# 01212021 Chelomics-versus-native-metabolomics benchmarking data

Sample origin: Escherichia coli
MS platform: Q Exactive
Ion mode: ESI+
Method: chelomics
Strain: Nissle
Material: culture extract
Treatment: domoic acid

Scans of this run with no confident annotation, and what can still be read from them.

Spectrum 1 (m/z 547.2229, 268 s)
Low [up to 4%]: [87.100; 145.098; 201.123; 416.193]
Mid [4 to 15%]: [104.053; 125.071 [C6H9N2O+]; 128.071 [C6H10NO2+]; 265.082 [C12H13N2O5+]; 300.121; 302.114; 427.183; 487.205 [C20H31N4O10+]; 505.218]
High [15 to 50%]: [86.097 [C5H12N+]; 142.086 [C7H12NO2+]; 159.092 [C10H11N2+]; 547.224 [precursor]]
Top [over 50%]: [100.076 [C5H10NO+]]
Annotation: Composition C22H35N4O12+; not identified further. Estimated probability 0.96.
Structure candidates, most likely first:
- Aerobactin, CC(=O)N(O)CCCCC(NC(=O)CC(O)(CC(=O)NC(CCCCN(O)C(C)=O)C(=O)O)C(=O)O)C(=O)O as [M+H-H2O]+ (0.30)
- CC(=O)N(O)CCCCC(NC(=O)CC1(O)CC(=O)N(C(CCCCN(O)C(C)=O)C(=O)O)C1=O)C(=O)O as [M+H]+ (in silico) (0.09)
- CC(=O)N(O)CCCCC(NC(=O)C=C(CC(=O)NC(CCCCN(O)C(C)=O)C(=O)O)C(=O)O)C(=O)O as [M+H]+ (in silico) (0.04)
- other (0.57)

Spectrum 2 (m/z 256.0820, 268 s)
Low [up to 4%]: [178.050; 224.056]
Mid [4 to 15%]: [196.061 [C9H10NO4+]; 238.071 [C11H12NO5+]; 256.082 [precursor]]
High [15 to 50%]: [102.055 [C4H8NO2+]]
Top [over 50%]: [120.066 [C4H10NO3+]; 137.023 [C7H5O3+]]
Annotation: Tentatively methyl 2-[(2,3-dihydroxybenzoyl)amino]-3-hydroxypropanoate, COC(=O)C(CO)NC(=O)c1cccc(O)c1O or a related isomer (C11H13NO6, [M+H]+). Class: Benzene and substituted derivatives. Estimated probability 0.68.
Structure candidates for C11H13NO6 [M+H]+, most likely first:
- methyl 2-[(2,3-dihydroxybenzoyl)amino]-3-hydroxypropanoate, COC(=O)C(CO)NC(=O)c1cccc(O)c1O (0.30)
- methyl 3-[(2,3-dihydroxybenzoyl)amino]-2-hydroxypropanoate, COC(=O)C(O)CNC(=O)c1cccc(O)c1O (0.05)
- methyl 2-[(2,6-dihydroxybenzoyl)amino]-3-hydroxypropanoate, COC(=O)C(CO)NC(=O)c1c(O)cccc1O (0.04)
- other (0.61)

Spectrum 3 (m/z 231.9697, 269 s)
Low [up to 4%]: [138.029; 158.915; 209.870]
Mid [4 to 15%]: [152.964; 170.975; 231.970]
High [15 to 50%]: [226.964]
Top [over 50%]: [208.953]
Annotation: Likely inorganic or metal-containing ion. Estimated probability 0.80.

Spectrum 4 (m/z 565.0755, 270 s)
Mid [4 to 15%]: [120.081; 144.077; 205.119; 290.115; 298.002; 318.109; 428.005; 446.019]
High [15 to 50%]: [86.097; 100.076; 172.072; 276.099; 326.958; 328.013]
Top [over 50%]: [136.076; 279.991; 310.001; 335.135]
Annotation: Fragments with one fitting formula: 172.072 C6H10N3O3+, 144.077 C5H10N3O2+, 136.076 C8H10NO+, 120.081 C8H10N+, 100.076 C5H10NO+, 86.097 C5H12N+. Possible markers: 136.076 (tyrosine immonium), 86.097 (leucine or isoleucine immonium).

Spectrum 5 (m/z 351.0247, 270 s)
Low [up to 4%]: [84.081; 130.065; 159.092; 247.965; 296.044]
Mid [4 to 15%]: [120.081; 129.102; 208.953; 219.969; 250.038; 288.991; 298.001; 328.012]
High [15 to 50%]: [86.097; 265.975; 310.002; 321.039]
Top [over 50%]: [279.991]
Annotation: Fragments with one fitting formula: 129.102 C6H13N2O+, 120.081 C8H10N+, 86.097 C5H12N+. Possible markers: 86.097 (leucine or isoleucine immonium).

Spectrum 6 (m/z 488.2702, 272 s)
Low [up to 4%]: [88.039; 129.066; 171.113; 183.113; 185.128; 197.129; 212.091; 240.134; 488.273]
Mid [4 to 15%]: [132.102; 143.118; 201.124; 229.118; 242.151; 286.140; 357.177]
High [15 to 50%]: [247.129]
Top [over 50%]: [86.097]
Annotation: Fragments with one fitting formula: 86.097 C5H12N+. Possible markers: 86.097 (leucine or isoleucine immonium).

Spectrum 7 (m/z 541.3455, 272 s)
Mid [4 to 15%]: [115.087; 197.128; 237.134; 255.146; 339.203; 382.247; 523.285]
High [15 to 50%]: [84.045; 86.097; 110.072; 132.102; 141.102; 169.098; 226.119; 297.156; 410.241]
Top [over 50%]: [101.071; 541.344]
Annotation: Fragments with one fitting formula: 169.098 C8H13N2O2+, 141.102 C7H13N2O+, 132.102 C6H14NO2+, 115.087 C5H11N2O+, 110.072 C5H8N3+, 101.071 C4H9N2O+, 86.097 C5H12N+, 84.045 C4H6NO+. Possible markers: 110.072 (histidine immonium), 86.097 (leucine or isoleucine immonium), 84.045 (glutamate or glutamine fragment).

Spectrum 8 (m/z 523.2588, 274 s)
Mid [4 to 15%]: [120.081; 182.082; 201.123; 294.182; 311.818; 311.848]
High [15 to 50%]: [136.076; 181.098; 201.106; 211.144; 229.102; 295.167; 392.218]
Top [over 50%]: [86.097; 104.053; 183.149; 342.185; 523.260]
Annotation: Fragments with one fitting formula: 136.076 C8H10NO+, 120.081 C8H10N+, 86.097 C5H12N+. Possible markers: 136.076 (tyrosine immonium), 86.097 (leucine or isoleucine immonium). Candidate ion formulas, none certain: C25H39N4O6S+, score 0.08.

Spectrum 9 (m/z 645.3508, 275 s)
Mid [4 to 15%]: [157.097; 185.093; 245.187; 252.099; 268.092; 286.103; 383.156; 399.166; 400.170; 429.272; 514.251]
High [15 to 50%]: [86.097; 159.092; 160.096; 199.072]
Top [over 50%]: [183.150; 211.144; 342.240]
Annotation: Fragments with one fitting formula: 159.092 C10H11N2+, 157.097 C7H13N2O2+, 86.097 C5H12N+. Possible markers: 159.092 (tryptophan immonium), 86.097 (leucine or isoleucine immonium). Candidate ion formulas, none certain: C33H49N4O9+, score 0.17.

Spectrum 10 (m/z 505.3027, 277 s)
Mid [4 to 15%]: [120.081 [C8H10N+]; 126.055 [C6H8NO2+]; 141.103 [C7H13N2O+]; 182.082 [C9H12NO3+]; 199.108 [C9H15N2O3+]; 217.134 [C13H17N2O+]; 227.102; 251.096; 263.140 [C14H19N2O3+]; 277.120; 295.165 [C15H23N2O4+]; 324.228 [C17H30N3O3+]]
High [15 to 50%]: [209.048 [C13H7NO2+•]; 392.222 [C25H30NO3+]; 505.300 [precursor]]
Top [over 50%]: [86.097 [C5H12N+]; 183.149 [C10H19N2O+]; 211.145 [C11H19N2O2+]]
Annotation: Tentatively Neuromedin N (1-4), CCC(C)C(N)C(=O)N1CCCC1C(=O)NC(Cc1ccc(O)cc1)C(=O)NC(C(=O)O)C(C)CC or a related isomer (C26H40N4O6, [M+H]+). Estimated probability 0.51.

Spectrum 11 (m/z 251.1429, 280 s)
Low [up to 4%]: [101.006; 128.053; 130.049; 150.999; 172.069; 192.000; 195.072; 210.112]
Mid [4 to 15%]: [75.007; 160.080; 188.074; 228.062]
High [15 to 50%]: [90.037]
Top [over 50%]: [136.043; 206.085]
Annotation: Mass differences fit C2H7N to 206.085. Candidate ion formulas, none certain: C10H23N2O3S+, score 0.71. Top candidate: [M+H]+ of C10H22N2O3S. If C10H23N2O3S+: fragments: 206.085 C8H16NO3S+, 188.074 C8H14NO2S+, 160.080 C7H14NOS+, 136.043 C4H10NO2S+, 90.037 C3H8NS+, 75.007 C2H3O3+.

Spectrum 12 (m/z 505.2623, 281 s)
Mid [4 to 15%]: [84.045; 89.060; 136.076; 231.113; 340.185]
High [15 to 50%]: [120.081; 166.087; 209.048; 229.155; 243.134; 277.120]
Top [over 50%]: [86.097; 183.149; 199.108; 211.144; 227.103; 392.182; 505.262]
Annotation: Fragments with one fitting formula: 166.087 C9H12NO2+, 136.076 C8H10NO+, 120.081 C8H10N+, 89.060 C4H9O2+, 86.097 C5H12N+, 84.045 C4H6NO+. Possible markers: 120.081 (phenylalanine immonium), 86.097 (leucine or isoleucine immonium).

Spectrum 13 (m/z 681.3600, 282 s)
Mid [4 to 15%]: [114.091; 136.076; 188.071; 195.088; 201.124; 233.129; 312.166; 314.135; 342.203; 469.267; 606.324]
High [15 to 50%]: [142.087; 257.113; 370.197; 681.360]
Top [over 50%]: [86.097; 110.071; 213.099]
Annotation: Fragments with one fitting formula: 142.087 C7H12NO2+, 136.076 C8H10NO+, 114.091 C6H12NO+, 110.071 C5H8N3+, 86.097 C5H12N+. Possible markers: 110.071 (histidine immonium), 86.097 (leucine or isoleucine immonium).

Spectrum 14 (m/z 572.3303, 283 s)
Mid [4 to 15%]: [136.076 [C8H10NO+]; 211.144 [C11H19N2O2+]; 213.159 [C11H21N2O2+]; 215.139 [C10H19N2O3+]; 327.201 [C14H31O8+]; 340.188; 392.336; 471.282 [C22H39N4O7+]]
High [15 to 50%]: [120.081 [C8H10N+]; 183.150 [C10H19N2O+]; 186.124 [C8H16N3O2+]; 199.107 [C9H15N2O3+]; 243.134 [C11H19N2O4+]; 312.193 [C15H26N3O4+]; 441.236 [C20H33N4O7+]]
Top [over 50%]: [86.097 [C5H12N+]; 171.113 [C8H15N2O2+]; 572.332 [precursor]]
Annotation: Ion formula probably C26H46N5O9+. Estimated probability 0.51.

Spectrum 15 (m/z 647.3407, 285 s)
Low [up to 4%]: [126.055 [C6H8NO2+]]
Mid [4 to 15%]: [98.060 [C5H8NO+]; 120.081 [C8H10N+]; 166.086 [C9H12NO2+]; 254.150 [C12H20N3O3+]; 272.124 [C11H18N3O5+]; 281.114; 310.213 [C16H28N3O3+]; 367.234; 482.263]
High [15 to 50%]: [86.097 [C5H12N+]; 197.129 [C10H17N2O2+]; 369.178 [C16H25N4O6+]; 534.257 [C25H36N5O8+]]
Top [over 50%]: [169.134 [C9H17N2O+]; 183.149 [C10H19N2O+]; 211.144 [C11H19N2O2+]; 647.341 [precursor]]
Annotation: Likely formula C31H46N6O9 ([M+H]+, ion C31H47N6O9+). Estimated probability 0.82.

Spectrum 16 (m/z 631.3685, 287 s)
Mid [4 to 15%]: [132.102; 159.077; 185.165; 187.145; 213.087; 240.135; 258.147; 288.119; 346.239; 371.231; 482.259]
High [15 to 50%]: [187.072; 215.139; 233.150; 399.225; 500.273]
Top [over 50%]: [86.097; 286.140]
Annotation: Fragments with one fitting formula: 159.077 C6H11N2O3+, 132.102 C6H14NO2+, 86.097 C5H12N+. Possible markers: 86.097 (leucine or isoleucine immonium).

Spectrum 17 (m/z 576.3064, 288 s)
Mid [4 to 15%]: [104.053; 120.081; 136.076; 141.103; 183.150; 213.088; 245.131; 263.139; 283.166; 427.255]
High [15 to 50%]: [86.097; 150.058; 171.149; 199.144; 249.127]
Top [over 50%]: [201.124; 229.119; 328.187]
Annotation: Fragments with one fitting formula: 171.149 C9H19N2O+, 141.103 C7H13N2O+, 136.076 C8H10NO+, 120.081 C8H10N+, 86.097 C5H12N+. Possible markers: 86.097 (leucine or isoleucine immonium).

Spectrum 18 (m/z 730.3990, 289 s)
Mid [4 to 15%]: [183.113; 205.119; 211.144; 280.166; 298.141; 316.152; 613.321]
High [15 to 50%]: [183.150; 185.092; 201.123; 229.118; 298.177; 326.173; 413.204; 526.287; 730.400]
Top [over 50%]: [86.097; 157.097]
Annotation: Fragments with one fitting formula: 157.097 C7H13N2O2+, 86.097 C5H12N+. Possible markers: 86.097 (leucine or isoleucine immonium).

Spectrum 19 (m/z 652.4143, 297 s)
Low [up to 4%]: [120.081; 121.084; 131.071; 136.075; 153.042; 162.150; 175.097; 221.140; 235.107; 245.077; 436.758; 652.406 [precursor]]
Mid [4 to 15%]: [86.097; 635.383 [C28H59O15+]]
High [15 to 50%]: [87.044 [C4H7O2+]; 177.112 [C8H17O4+]]
Top [over 50%]: [89.060 [C4H9O2+]; 133.086 [C6H13O3+]]
Annotation: Ion formula probably C28H62NO15+. Class: Organooxygen compounds. Estimated probability 0.90.

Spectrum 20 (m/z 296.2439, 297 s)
Low [up to 4%]: [78.904; 84.045; 99.080; 101.096; 115.076; 122.060; 160.064; 174.077; 233.175; 241.155; 248.922]
Mid [4 to 15%]: [86.097; 135.101 [C6H15O3+]; 193.144 [C9H21O4+]]
High [15 to 50%]: [175.133]
Top [over 50%]: [117.091 [C6H13O2+]; 251.186 [C12H27O5+]]
Annotation: Tentatively CCOCC(C)OCC(C)OCC(C)OCC(C)O (C14H30O5, [M+NH4]+). Class: Organooxygen compounds. Estimated probability 0.62.
Structure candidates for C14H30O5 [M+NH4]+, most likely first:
- CCOCC(C)OCC(C)OCC(C)OCC(C)O (0.62)
- 2-[2-[2-(2-ethoxypropoxy)propoxy]propoxy]propan-1-ol, CCOC(C)COC(C)COC(C)COC(C)CO (0.06)
- other (0.32)

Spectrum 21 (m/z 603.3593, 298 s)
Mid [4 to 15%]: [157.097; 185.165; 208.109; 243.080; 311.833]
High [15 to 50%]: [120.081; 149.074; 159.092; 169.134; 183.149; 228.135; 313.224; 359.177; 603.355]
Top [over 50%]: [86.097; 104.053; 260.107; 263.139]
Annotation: Fragments with one fitting formula: 169.134 C9H17N2O+, 159.092 C10H11N2+, 157.097 C7H13N2O2+, 120.081 C8H10N+, 86.097 C5H12N+. Possible markers: 159.092 (tryptophan immonium), 120.081 (phenylalanine immonium), 86.097 (leucine or isoleucine immonium).

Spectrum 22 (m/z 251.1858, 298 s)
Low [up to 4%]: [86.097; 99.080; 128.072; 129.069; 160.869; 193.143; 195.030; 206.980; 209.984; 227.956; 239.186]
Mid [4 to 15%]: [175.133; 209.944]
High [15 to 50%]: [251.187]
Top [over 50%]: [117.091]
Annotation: Candidate ion formulas, none certain: C12H27O5+, score 0.79. Top candidate: [M+H]+ of C12H26O5. If C12H27O5+: assigned ions: 175.133 C9H19O3+, 117.091 C6H13O2+.

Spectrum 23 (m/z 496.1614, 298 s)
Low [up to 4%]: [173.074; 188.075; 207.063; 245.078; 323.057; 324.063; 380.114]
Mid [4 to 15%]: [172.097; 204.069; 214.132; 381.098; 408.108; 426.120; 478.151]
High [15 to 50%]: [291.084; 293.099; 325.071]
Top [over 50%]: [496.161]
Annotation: Mass differences fit H2O to 478.151.

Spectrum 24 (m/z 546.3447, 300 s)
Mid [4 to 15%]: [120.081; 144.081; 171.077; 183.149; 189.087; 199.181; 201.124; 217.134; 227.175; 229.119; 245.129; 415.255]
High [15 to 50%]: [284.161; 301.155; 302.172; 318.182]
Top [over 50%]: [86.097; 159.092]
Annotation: Fragments with one fitting formula: 171.077 C7H11N2O3+, 159.092 C10H11N2+, 144.081 C10H10N+, 120.081 C8H10N+, 86.097 C5H12N+. Possible markers: 159.092 (tryptophan immonium), 86.097 (leucine or isoleucine immonium).

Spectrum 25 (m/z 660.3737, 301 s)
Mid [4 to 15%]: [214.155 [C10H20N3O2+]; 242.151 [C11H20N3O3+]; 270.124 [C15H16N3O2+]; 373.246 [C17H33N4O5+]]
High [15 to 50%]: [86.097 [C5H12N+]; 130.065 [C9H8N+]; 132.102 [C6H14NO2+]; 196.145 [C10H18N3O+]; 197.129 [C10H17N2O2+]; 230.114 [C9H16N3O4+]; 253.098 [C15H13N2O2+]; 355.234; 398.184 [C20H24N5O4+]; 416.193 [C20H26N5O5+]; 529.278 [C26H37N6O6+]]
Top [over 50%]: [84.045 [C4H6NO+]; 101.071 [C4H9N2O+]; 159.092 [C10H11N2+]]
Annotation: Likely formula C32H49N7O8 ([M+H]+, ion C32H50N7O8+). Estimated probability 0.82.
